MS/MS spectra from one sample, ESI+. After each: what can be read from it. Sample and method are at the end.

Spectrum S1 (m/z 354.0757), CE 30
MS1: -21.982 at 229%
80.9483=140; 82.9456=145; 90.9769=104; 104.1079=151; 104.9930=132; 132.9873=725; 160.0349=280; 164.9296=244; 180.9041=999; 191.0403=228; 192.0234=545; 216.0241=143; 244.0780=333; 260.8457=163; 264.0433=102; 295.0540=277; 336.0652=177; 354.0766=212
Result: Neutral losses: C6H10O5 to 192.0234. By mass alone: 104.1079 C5H14NO+. It comes off at 81 s.

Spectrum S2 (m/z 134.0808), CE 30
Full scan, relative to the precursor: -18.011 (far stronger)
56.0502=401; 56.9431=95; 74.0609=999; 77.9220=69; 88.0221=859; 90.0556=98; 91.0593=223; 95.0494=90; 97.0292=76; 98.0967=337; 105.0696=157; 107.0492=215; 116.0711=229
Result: C5H12NO3+; most likely C5H11NO3 as [M+H]+. No structure assigned. It comes off at 86 s.

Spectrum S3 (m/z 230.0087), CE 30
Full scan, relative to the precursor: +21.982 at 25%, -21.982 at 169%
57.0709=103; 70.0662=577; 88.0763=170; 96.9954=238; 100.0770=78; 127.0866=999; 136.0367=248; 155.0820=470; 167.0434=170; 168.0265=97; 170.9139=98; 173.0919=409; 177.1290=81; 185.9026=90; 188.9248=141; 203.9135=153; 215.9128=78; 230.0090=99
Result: Composition C6H9NNaO5S+; not identified further. This ion alone may not settle the call. Some main peaks are unassigned, so the spectrum may be mixed. It comes off at 92 s.

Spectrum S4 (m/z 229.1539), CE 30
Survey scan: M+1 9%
57.0705=43 [C4H9+ (C7H12N2O3 lost)]; 58.0660=325 [C3H8N+ (C8H13NO3 lost)]; 78.9850=33; 88.0763=56 [C4H10NO+ (C7H11NO2 lost)]; 96.9960=82; 112.0760=982 [C6H10NO+ (C5H11NO2 lost)]; 113.0797=30; 123.1168=797 [C9H15+ (C2H6N2O3 lost)]; 124.1204=43; 168.1382=311 [C10H18NO+ (CH3NO2 lost)]; 185.1645=724 [C10H21N2O+ (CO2 lost)]; 185.9002=34; 203.9107=34; 215.9127=32; 229.1544=999 [C11H21N2O3+ precursor]
Result: Tentatively CC1(C)CC(NC(=O)C(=O)O)CC(C)(C)N1 (C11H20N2O3, [M+H]+). (p = 0.55). It comes off at 110 s.
Chance of each structure for C11H20N2O3 [M+H]+: CC1(C)CC(NC(=O)C(=O)O)CC(C)(C)N1, p=55%; not listed, p=45%

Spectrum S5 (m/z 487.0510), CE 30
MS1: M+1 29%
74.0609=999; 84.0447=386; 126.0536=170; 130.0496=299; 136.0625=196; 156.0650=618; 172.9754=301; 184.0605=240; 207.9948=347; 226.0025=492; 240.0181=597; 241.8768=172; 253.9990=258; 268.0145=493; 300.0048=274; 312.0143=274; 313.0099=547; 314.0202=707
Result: By mass alone: 136.0625 C5H6N5+, 84.0447 C4H6NO+, 74.0609 C3H8NO+. It comes off at 120 s.

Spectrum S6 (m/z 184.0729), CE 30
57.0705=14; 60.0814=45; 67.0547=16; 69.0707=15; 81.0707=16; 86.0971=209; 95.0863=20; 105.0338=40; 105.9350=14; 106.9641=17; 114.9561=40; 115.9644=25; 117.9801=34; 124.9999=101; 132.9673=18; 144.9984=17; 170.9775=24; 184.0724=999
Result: Candidate ion formulas, none certain: C5H15NO4P+, score 0.47. Neutral losses: C3H9N to 124.9999, H3PO4 to 86.0971. By mass alone: 86.0971 C5H12N+, 81.0707 C6H9+, 69.0707 C5H9+, 67.0547 C5H7+, 60.0814 C3H10N+, 57.0705 C4H9+. It comes off at 125 s.

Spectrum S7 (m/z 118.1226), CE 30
56.9434=44; 72.0818=271 [C4H10N+ (C2H6O lost)]; 86.0971=999 [C5H12N+ (CH4O lost)]; 90.9482=45; 91.0552=113; 100.1123=70 [C6H14N+ (H2O lost)]; 101.1201=206; 118.1224=603 [C6H16NO+ precursor]
Result: Ion formula probably C6H16NO+. This spectrum alone may not be enough to confirm it. (p = 0.58). It comes off at 126 s.
Chance of each structure for C6H15NO [M+H]+: N,N-diethylethanamine oxide, CC[N+]([O-])(CC)CC, p=18%; not listed, p=82%

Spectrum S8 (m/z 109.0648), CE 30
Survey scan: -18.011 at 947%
53.0394=286 [C4H5+ (C3H4O lost)]; 64.0860=215; 67.0552=999 [C5H7+ (C2H2O lost)]; 80.0503=477; 81.0707=531 [C6H9+ (CO lost)]; 82.0657=321; 109.0658=924 [C7H9O+ precursor]
Result: Tentatively Benzyl alcohol, OCc1ccccc1 or a related isomer (C7H8O, [M+H]+). (p = 0.51). It comes off at 140 s.
Chance of each structure for C7H8O [M+H]+: Benzyl alcohol, OCc1ccccc1, p=21%; tricyclo[4.1.0.02,7]hept-4-en-3-ol, OC1C=CC2C3C1C23, p=8%; bicyclo[3.2.0]hepta-3,6-dien-2-ol, OC1C=CC2C=CC12, p=6%; O-Cresol, Cc1ccccc1O, p=5%; not listed, p=60%

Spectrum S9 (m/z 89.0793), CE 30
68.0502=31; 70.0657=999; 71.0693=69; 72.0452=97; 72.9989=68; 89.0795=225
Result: No annotation. It comes off at 170 s.

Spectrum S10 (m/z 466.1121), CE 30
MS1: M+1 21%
71.0863=105 [C5H11+]; 144.0115=165 [C5H6NO2S+]; 154.0325=233 [C7H8NOS+]; 155.0165=287 [C7H7O2S+]; 162.0220=695 [C5H8NO3S+]; 179.0494=127; 180.0328=111 [C5H10NO4S+]; 182.0264=115; 198.0209=239; 216.0330=999 [C8H10NO4S+]; 234.0448=476; 245.0620=82 [C5H13N2O9+]; 255.0427=244; 257.0595=107 [C10H13N2O4S+]; 273.0541=341 [C10H13N2O5S+ (C6H11NO6 lost)]; 319.0588=479; 337.0722=175 [C11H17N2O8S+ (C5H7NO3 lost)]; 391.0779=193
Result: C16H24N3O11S+; most likely C16H23N3O11S as [M+H]+. No structure assigned. Likely class: Carboxylic acids and derivatives. (p = 0.83). It comes off at 176 s.

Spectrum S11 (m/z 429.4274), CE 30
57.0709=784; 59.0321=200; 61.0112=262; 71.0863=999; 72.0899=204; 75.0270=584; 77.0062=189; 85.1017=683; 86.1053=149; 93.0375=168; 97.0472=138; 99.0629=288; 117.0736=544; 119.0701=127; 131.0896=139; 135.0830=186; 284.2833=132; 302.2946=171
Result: By mass alone: 119.0701 C5H11O3+, 85.1017 C6H13+, 71.0863 C5H11+. It comes off at 190 s.

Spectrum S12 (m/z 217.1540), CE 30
55.0552=46 [C4H7+ (C6H14N2O3 lost)]; 57.0709=46 [C4H9+ (C6H12N2O3 lost)]; 72.0817=999 [C4H10N+ (C6H11NO3 lost)]; 111.0444=46 [C6H7O2+ (C4H14N2O lost)]; 118.0871=60 [C5H12NO2+ (C5H9NO lost)]; 130.0327=74; 155.0712=75; 155.9874=35; 171.1494=78 [C9H19N2O+ (CH2O2 lost)]; 173.0807=109; 173.9984=34; 188.9248=61; 198.1849=47; 202.9612=34
Result: C10H21N2O3+; most likely C10H20N2O3 as [M+H]+. No structure assigned. This scan alone may not settle the call. (p = 0.87). It comes off at 216 s.
Chance of each structure for C10H20N2O3 [M+H]+: Valylvaline, CC(C)C(N)C(=O)NC(C(=O)O)C(C)C, p=26%; 2-(2-aminopentanoylamino)-3-methylbutanoic acid, CCCC(N)C(=O)NC(C(=O)O)C(C)C, p=7%; 2-[[(2S)-2-amino-3-methylbutanoyl]amino]pentanoic acid, CCCC(NC(=O)C(N)C(C)C)C(=O)O, p=3%; not listed, p=64%

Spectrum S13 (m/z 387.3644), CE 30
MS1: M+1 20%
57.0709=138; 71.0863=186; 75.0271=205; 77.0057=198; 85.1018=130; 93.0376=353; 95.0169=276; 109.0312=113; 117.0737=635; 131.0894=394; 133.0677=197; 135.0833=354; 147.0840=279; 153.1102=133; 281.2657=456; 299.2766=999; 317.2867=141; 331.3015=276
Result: By mass alone: 85.1018 C6H13+, 71.0863 C5H11+. It comes off at 243 s.

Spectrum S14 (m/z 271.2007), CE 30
57.0705=42 [C4H9+]; 58.0660=306 [C3H8N+]; 97.1017=33 [C7H13+ (C7H14N2O3 lost)]; 121.0885=29; 123.1167=116 [C9H15+ (C5H12N2O3 lost)]; 140.1441=123 [C9H18N+ (C5H9NO3 lost)]; 170.1178=28 [C9H16NO2+ (C5H11NO lost)]; 197.0441=25; 198.1135=75 [C10H16NO3+ (C4H11N lost)]; 202.2391=27; 203.8831=65; 243.2061=83; 259.8735=96; 271.2012=999 [C14H27N2O3+ precursor]
Result: C14H27N2O3+; most likely C14H26N2O3 as [M+H]+. No structure assigned. (p = 0.84). It comes off at 254 s.

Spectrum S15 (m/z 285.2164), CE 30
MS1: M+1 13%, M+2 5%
57.0709=22 [C4H9+]; 58.0660=287 [C3H8N+]; 70.0657=20 [C4H8N+]; 71.0863=23 [C5H11+]; 81.0707=22 [C6H9+]; 83.0862=26 [C6H11+]; 95.0863=27 [C7H11+ (C8H18N2O3 lost)]; 109.1014=15 [C8H13+ (C7H16N2O3 lost)]; 123.1167=89 [C9H15+ (C6H14N2O3 lost)]; 140.1437=65 [C9H18N+ (C6H11NO3 lost)]; 173.0920=21 [C7H13N2O3+ (C8H16 lost)]; 184.1340=49 [C10H18NO2+ (C5H11NO lost)]; 212.1296=90 [C11H18NO3+ (C4H11N lost)]; 226.8945=36; 257.2237=42 [C14H29N2O2+ (CO lost)]; 268.1894=51; 270.8415=15; 285.2180=999 [C15H29N2O3+ precursor]
Result: C15H29N2O3+; most likely C15H28N2O3 as [M+H]+. No structure assigned. (p = 0.73). It comes off at 301 s.

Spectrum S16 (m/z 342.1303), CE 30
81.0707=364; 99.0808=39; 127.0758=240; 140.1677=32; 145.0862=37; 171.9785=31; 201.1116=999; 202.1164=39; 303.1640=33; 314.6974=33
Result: By mass alone: 127.0758 C7H11O2+, 81.0707 C6H9+. It comes off at 305 s.

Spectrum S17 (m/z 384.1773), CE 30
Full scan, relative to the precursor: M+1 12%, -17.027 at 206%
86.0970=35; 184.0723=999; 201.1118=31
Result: Unknown. It comes off at 307 s.

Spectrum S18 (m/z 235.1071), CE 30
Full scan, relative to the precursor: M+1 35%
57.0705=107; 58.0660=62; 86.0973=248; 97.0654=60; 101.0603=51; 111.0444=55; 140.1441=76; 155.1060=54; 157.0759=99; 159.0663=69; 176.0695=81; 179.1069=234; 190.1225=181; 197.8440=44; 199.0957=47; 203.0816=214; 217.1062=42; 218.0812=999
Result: Neutral losses: NH3 to 218.0812, CH4O to 203.0816. By mass alone: 111.0444 C6H7O2+, 101.0603 C5H9O2+, 97.0654 C6H9O+, 86.0973 C5H12N+, 57.0705 C4H9+. It comes off at 316 s.

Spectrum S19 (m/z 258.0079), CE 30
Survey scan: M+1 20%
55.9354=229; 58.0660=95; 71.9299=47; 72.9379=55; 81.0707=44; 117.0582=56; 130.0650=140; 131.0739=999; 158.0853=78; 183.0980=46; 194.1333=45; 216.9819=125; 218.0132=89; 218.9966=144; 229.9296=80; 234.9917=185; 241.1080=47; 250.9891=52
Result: Reads as iron adduct ion (FeC11H10N2O2+). (p = 0.83). It comes off at 316 s.

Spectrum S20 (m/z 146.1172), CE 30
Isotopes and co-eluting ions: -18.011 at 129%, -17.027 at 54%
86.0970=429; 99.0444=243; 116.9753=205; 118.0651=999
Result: Composition C7H16NO2+; not identified further. It comes off at 318 s.

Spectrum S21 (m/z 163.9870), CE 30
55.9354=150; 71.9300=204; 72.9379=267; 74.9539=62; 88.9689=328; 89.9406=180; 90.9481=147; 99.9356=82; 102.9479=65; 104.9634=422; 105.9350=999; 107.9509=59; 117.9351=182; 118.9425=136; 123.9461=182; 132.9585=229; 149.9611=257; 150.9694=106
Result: Reads as inorganic or metal-containing ion. (p = 0.80). It comes off at 345 s.

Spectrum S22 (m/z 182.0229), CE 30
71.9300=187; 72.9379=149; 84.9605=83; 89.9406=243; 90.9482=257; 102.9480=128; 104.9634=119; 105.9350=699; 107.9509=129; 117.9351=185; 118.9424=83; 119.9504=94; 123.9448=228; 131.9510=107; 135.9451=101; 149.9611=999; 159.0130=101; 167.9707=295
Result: Reads as inorganic or metal-containing ion. (p = 0.80). It comes off at 350 s.

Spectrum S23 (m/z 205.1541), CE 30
58.0660=61 [C3H8N+ (C6H13NO3 lost)]; 71.0550=37; 84.0814=999 [C5H10N+ (C4H11NO3 lost)]; 102.0914=37; 109.0658=52 [C7H9O+ (C2H12N2O2 lost)]; 127.9554=37; 128.9510=246; 131.0808=95; 145.9673=92; 146.9603=72; 149.9612=63; 159.9452=39; 163.9778=34; 177.9569=138; 187.1440=77 [C9H19N2O2+ (H2O lost)]; 188.0706=46; 191.9735=84; 205.1536=190 [C9H21N2O3+ precursor]
Result: C9H21N2O3+; most likely C9H20N2O3 as [M+H]+. No structure assigned. (p = 0.85) The spectrum may be mixed. It comes off at 362 s.

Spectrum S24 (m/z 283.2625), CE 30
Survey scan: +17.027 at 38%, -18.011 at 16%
57.0709=898 [C4H9+]; 59.0322=408; 61.0112=499; 67.0552=586 [C5H7+]; 69.0707=581 [C5H9+]; 71.0863=965 [C5H11+]; 81.0707=674 [C6H9+]; 83.0862=599 [C6H11+]; 85.1018=556 [C6H13+ (C12H22O2 lost)]; 89.0605=948; 93.0367=410; 95.0863=999 [C7H11+ (C11H24O2 lost)]; 97.0654=453 [C6H9O+ (C12H26O lost)]; 109.1014=480 [C8H13+ (C10H22O2 lost)]; 117.0738=448; 135.1161=544; 255.8830=418; 283.2636=946 [C18H35O2+ precursor]
Result: C18H35O2+; most likely C18H34O2 as [M+H]+. No structure assigned. This scan alone may not settle the call. (p = 0.76). It comes off at 404 s.

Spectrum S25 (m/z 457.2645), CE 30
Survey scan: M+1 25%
70.0657=590 [C4H8N+]; 86.0970=425 [C5H12N+]; 94.8817=30; 126.0550=43 [C6H8NO2+]; 183.1496=836 [C10H19N2O+]; 184.1529=60; 211.1426=999; 212.1472=91; 247.1305=206 [C10H19N2O5+]; 326.1687=32; 344.1794=921; 345.1900=122 [C15H27N3O6+•]; 397.6890=31; 457.2678=101 [C21H37N4O7+ precursor]
Result: Ion formula probably C21H37N4O7+. This spectrum alone may not be enough to confirm it. (p = 0.80). It comes off at 432 s.

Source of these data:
Species: Homo sapiens
Instrument: Agilent 6545 QTOF
Preparation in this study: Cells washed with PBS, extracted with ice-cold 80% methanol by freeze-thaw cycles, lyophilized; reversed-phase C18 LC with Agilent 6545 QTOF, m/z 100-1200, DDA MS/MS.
Strain: MDA-MB-231
Extract: 80% methanol
Genotype: KDM2B knockdown (shKDM2B)
Material: breast cancer cells
Sample: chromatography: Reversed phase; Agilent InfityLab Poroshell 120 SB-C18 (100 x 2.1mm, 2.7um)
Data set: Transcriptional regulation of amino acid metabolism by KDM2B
